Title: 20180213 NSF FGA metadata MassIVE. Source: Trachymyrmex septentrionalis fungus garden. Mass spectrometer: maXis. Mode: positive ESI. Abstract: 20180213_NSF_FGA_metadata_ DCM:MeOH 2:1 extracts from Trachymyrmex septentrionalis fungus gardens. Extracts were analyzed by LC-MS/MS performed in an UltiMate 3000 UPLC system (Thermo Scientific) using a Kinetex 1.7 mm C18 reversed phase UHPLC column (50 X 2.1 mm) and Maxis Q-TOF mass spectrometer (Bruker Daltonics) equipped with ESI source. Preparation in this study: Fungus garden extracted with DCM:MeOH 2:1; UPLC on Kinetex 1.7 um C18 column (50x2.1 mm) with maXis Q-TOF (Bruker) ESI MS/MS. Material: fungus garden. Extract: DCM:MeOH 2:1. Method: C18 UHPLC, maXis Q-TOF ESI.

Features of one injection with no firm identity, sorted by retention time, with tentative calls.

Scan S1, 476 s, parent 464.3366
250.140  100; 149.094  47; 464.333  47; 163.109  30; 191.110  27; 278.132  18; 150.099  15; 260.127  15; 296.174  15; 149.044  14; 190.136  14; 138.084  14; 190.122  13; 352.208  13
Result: Best ion formula, uncertain: C27H46NO5+. This scan alone may not settle the call. Much of the strong signal is not assigned to this ion.

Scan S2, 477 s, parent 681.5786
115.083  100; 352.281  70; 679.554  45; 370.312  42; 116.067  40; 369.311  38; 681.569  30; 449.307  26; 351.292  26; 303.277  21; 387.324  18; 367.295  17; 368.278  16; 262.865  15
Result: Best ion formula, uncertain: C40H77N2O6+.

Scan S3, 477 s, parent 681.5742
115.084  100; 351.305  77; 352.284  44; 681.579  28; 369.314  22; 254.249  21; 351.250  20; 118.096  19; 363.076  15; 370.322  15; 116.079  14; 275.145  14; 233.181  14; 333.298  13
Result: Best ion formula, uncertain: C40H77N2O6+.

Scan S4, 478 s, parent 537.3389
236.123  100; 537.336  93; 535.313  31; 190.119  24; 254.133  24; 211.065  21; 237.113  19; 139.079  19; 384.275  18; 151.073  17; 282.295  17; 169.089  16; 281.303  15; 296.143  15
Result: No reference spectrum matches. Formula: undetermined.

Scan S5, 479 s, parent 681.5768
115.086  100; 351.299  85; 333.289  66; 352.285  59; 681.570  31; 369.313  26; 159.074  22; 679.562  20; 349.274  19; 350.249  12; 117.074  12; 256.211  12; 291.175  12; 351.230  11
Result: Best ion formula, uncertain: C40H77N2O6+. Class: Carboxylic acids and derivatives. Confidence 0.81.
Annotated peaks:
681.570: C40H77N2O6+ (precursor)
352.285: C21H38NO3+
351.299: C21H39N2O2+
350.249: C24H32NO+
349.274: C22H37O3+
333.289: C21H37N2O+
291.175: C21H23O+
115.086: C5H11N2O+

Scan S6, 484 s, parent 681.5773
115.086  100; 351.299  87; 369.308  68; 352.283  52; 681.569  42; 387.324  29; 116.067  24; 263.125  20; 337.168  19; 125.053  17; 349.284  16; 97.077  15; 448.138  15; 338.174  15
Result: Best ion formula, uncertain: C40H77N2O6+. Confidence 0.84.
Annotated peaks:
681.569: C40H77N2O6+ (precursor)
369.308: C21H41N2O3+
352.283: C21H38NO3+
351.299: C21H39N2O2+
349.284: C21H37N2O2+
263.125: C10H19N2O6+
115.086: C5H11N2O+

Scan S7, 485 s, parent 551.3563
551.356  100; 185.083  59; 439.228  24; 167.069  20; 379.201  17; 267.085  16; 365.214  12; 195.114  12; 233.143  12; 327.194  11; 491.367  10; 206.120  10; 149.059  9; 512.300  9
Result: Best ion formula, uncertain: C29H52NaO8+. This scan alone may not settle the call.

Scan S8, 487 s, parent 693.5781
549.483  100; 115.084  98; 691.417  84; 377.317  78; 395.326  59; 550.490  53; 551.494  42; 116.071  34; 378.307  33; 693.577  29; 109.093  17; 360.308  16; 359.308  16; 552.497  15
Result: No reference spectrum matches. Formula: undetermined. Small ions: 116.071 C5H10NO2+.
